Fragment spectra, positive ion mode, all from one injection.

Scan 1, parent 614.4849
113.133;10 [C8H17+]
117.090;10 [C6H13O2+]
127.146;13 [C9H19+]
133.086;100
134.088;10
177.112;81
178.115;13
183.210;22 [C13H27+]
184.214;8
221.138;33
227.235;19 [C15H31O+]
239.150;8 [C10H23O6+]
271.261;19 [C17H35O2+]
283.172;8
315.286;19 [C19H39O3+]
327.200;10 [C14H31O8+]
371.226;13 [C16H35O9+]
415.254;25 [C18H39O10+]
509.404;8 [C27H57O8+]
597.457;28 [C31H65O10+ loss of NH3]
598.457;15 [C30H64NO10+ loss of CH4]
614.482;23 [precursor]
Assignment: [M+NH4]+ of C31H64O10; a weak lead is CCCCCCCCCCCCCOCCOCCOCCOCCOCCOCCOCCOCCOCCO or something close to it. Likely class: Organooxygen compounds. (p = 0.50). Retention time: 545 s.
Chance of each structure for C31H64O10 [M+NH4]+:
  CCCCCCCCCCCCCOCCOCCOCCOCCOCCOCCOCCOCCOCCO 0.37
  CC(C)CCCCCCCCCCOCCOCCOCCOCCOCCOCCOCCOCCOCCO 0.06
  CCCCCCCCCCC(C)COCCOCCOCCOCCOCCOCCOCCOCCOCCO 0.04
  something else 0.53

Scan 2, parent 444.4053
311.294;100 [C20H39O2+]
312.299;21
313.305;6
444.402;14 [precursor]
Assignment: Ion formula probably C26H54NO4+. (p = 0.68). Retention time: 561 s.
Chance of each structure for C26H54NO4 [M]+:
  CCCCCCCCCCCCCCCCCC(=O)OCC[N+](C)(C)CCOCCO (in silico) 0.11
  something else 0.89

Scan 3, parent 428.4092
339.325;100 [C22H43O2+ loss of C4H11NO]
340.329;21
341.328;3
428.406;7 [precursor]
Assignment: Likely formula C26H54NO3 ([M]+, ion C26H54NO3+). (p = 0.81). Retention time: 594 s.
Chance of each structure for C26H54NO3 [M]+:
  CCCCCCCCCCCCCCCCCCCC(=O)OCC[N+](C)(C)CCO (in silico) 0.17
  something else 0.83

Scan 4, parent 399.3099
311.294;16 [C20H39O2+ loss of CH5NaO3]
312.297;4
399.309;100 [precursor]
Assignment: [M+Na]+ of C21H44O5; a weak lead is 2-[2-[2-(2-tridecan-7-yloxyethoxy)ethoxy]ethoxy]ethanol, CCCCCCC(CCCCCC)OCCOCCOCCOCCO or something close to it. This ion alone may not settle the call. (p = 0.52). Retention time: 554 s.

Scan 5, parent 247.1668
107.061;7 [C6H7N2+]
124.088;100 [C6H10N3+]
125.089;5
148.087;26 [C8H10N3+ loss of C4H9N3]
149.088;4
165.113;13 [C8H13N4+ loss of C4H6N2]
189.113;3
Assignment: Ion formula probably C12H19N6+. (p = 0.74). Retention time: 855 s.

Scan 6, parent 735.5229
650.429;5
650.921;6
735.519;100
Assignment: Composition C37H76NaO12+; not identified further. This ion alone may not settle the call. Retention time: 596 s.

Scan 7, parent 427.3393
339.325;100 [C22H43O2+ loss of CH5NaO3]
340.329;21
341.332;5
425.406;3
427.340;89 [precursor]
Assignment: [M+Na]+ of C23H48O5; a weak lead is 2-[2-[2-(2-pentadecoxyethoxy)ethoxy]ethoxy]ethanol, CCCCCCCCCCCCCCCOCCOCCOCCOCCO or something close to it. This ion alone may not settle the call. (p = 0.60). Retention time: 597 s.

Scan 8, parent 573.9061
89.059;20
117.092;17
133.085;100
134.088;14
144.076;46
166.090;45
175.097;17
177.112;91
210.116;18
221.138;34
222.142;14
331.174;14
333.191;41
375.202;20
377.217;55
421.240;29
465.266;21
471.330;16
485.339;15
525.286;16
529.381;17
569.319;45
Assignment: Small ions: 89.059 C4H9O2+. Retention time: 656 s.

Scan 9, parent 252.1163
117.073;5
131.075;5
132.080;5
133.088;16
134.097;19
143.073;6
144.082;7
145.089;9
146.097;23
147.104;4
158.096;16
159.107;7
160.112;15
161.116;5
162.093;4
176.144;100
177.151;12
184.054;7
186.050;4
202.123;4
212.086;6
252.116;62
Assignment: Candidate ion formulas, none certain: C12H18N3OS+ (score 0.33, explains 88%). Retention time: 854 s.

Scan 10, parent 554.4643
109.103;4
113.135;4
133.087;49
134.089;4
144.079;4
177.111;35
178.117;4
195.125;4
199.133;81 [C11H19O3+]
200.137;10
211.241;7 [C15H31+]
221.139;6
239.149;4
283.176;8 [C12H27O7+]
309.196;4
311.294;100
312.297;17
313.299;5
327.201;20 [C14H31O8+]
493.410;4 [C27H57O7+ loss of C2H7NO]
537.440;9 [C29H61O8+ loss of NH3]
538.448;4
Assignment: Likely formula C29H60O8 ([M+NH4]+, ion C29H64NO8+). This scan alone may not settle the call. (p = 0.90). Retention time: 606 s.
Chance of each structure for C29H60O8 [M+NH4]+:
  CCCCCCCCCCCCCCCOCCOCCOCCOCCOCCOCCOCCO 0.49
  something else 0.51

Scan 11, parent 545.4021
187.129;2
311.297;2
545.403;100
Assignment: Ion formula probably C28H58NaO8+. This scan alone may not settle the call. Retention time: 578 s.

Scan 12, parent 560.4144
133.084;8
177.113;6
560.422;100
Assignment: Ion formula probably C29H60NaO8+. What was isolated is the M+1 isotope of that ion. (p = 0.54). Retention time: 608 s.

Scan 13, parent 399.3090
311.295;74 [C20H39O2+ loss of CH5NaO3]
312.298;15
399.309;100 [precursor]
Assignment: [M+Na]+ of C21H44O5; a weak lead is 2-[2-[2-(2-tridecan-7-yloxyethoxy)ethoxy]ethoxy]ethanol, CCCCCCC(CCCCCC)OCCOCCOCCOCCO or something close to it. This ion alone may not settle the call. (p = 0.52). Retention time: 552 s.

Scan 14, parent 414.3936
311.292;5 [C20H39O2+]
325.310;100 [C21H41O2+ loss of C4H11NO]
326.311;18
414.394;20 [precursor]
Assignment: Likely formula C25H52NO3 ([M]+, ion C25H52NO3+). (p = 0.84). Retention time: 571 s.
Chance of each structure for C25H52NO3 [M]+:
  CCCCCCCCCCCCCCCCCC(=O)OCCC[N+](C)(C)CCO (in silico) 0.11
  something else 0.89

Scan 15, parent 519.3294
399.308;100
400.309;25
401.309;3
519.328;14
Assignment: Likely formula C28H48O7 ([M+Na]+, ion C28H48NaO7+). (p = 0.70). Retention time: 666 s.
Chance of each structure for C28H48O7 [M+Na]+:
  CCCCCCCCCCCCCOCCOCCOCCOCCOC(=O)c1ccccc1O (in silico) 0.12
  something else 0.88

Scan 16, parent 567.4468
125.096;4
215.128;83 [C11H19O4+]
216.133;6
283.260;4 [C18H35O2+]
311.294;100 [C20H39O2+]
312.298;7
Assignment: Likely formula C30H62O9 ([M+H]+, ion C30H63O9+). This scan alone may not settle the call. (p = 0.78). Retention time: 576 s.
Chance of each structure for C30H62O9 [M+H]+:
  CCCCCCCCCCCCCCOCCOCCOCCOCCOCCOCCOCCOCCO 0.35
  something else 0.65

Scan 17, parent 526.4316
117.091;6 [C6H13O2+]
127.150;5
133.086;100
134.088;6
177.112;54
178.115;5
183.209;23 [C13H27+]
195.124;7 [C8H19O5+]
221.137;13
227.235;11 [C15H31O+]
239.149;12 [C10H23O6+]
271.262;9 [C17H35O2+]
283.172;13
284.176;4
311.289;5
315.284;5
316.286;7
327.200;47 [C14H31O8+]
328.206;9
465.377;6 [C25H53O7+ loss of C2H7NO]
509.402;16 [C27H57O8+ loss of NH3]
510.403;8
Assignment: Likely formula C27H56O8 ([M+NH4]+, ion C27H60NO8+). This scan alone may not settle the call. (p = 0.72). Retention time: 549 s.
Chance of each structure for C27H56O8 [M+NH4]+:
  CCCCCCCCCCCCCOCCOCCOCCOCCOCCOCCOCCO 0.13
  CC(C)CCCCCCCCCCOCCOCCOCCOCCOCCOCCOCCO 0.11
  something else 0.76

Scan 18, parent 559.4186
124.084;1
133.086;3
144.076;1
166.090;1
177.112;2
178.115;1
188.103;1
210.119;1
221.138;1
289.164;1
333.190;1
375.200;1 [C16H32NaO8+]
377.216;1 [C16H34NaO8+]
421.238;1
525.286;1
559.419;100 [precursor]
Assignment: Likely formula C29H60O8 ([M+Na]+, ion C29H60NaO8+). (p = 0.73). Retention time: 604 s.
Chance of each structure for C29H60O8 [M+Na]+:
  CCCCCCCCCCCCCOCCOCCOCCOCCOCCOCCOCCOCC 0.36
  CCCCCCCCCCCCCCCOCCOCCOCCOCCOCCOCCOCCO 0.15
  CCCCCCCCCCCCOCCOCCOCCOCCOCCCCCOCCOCCO 0.04
  something else 0.45

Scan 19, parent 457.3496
339.324;16 [C22H43O2+]
340.327;3
457.350;100 [precursor]
Assignment: Ion formula probably C24H50NaO6+. This ion alone may not settle the call. (p = 0.73). Retention time: 583 s.

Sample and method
Species named by the depositors: Homo sapiens
MS platform: maXis
Preparation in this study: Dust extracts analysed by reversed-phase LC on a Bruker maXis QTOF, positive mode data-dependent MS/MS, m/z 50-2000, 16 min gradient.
Health: no asthma
Material: child mattress dust
Data set: Mattress Dust
